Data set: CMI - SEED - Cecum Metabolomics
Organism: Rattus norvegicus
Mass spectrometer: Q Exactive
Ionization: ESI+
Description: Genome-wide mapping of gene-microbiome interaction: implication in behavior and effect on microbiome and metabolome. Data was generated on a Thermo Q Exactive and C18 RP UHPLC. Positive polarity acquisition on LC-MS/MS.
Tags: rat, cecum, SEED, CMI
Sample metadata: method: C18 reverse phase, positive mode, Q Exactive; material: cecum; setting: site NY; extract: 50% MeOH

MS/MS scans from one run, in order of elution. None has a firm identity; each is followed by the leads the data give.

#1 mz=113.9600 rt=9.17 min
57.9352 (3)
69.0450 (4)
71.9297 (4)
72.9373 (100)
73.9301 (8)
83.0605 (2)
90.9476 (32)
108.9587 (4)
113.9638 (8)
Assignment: Reads as inorganic or metal-containing ion.

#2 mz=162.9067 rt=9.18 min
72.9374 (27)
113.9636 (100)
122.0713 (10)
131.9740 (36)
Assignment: Reads as inorganic or metal-containing ion.

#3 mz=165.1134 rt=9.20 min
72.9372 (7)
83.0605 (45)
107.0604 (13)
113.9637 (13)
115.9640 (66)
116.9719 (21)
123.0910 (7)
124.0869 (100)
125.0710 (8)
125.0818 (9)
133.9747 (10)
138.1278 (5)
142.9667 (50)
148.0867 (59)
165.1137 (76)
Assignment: Tentative composition C8H13N4+.
Peak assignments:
83.0605: C4H7N2+ (loss of C4H6N2)
107.0604: C6H7N2+ (loss of C2H6N2)
123.0910: C7H11N2+ (loss of CH2N2)
124.0869: C6H10N3+ (loss of C2H3N)
125.0818: C5H9N4+ (loss of C3H4)
148.0867: C8H10N3+ (loss of NH3)
165.1137: precursor
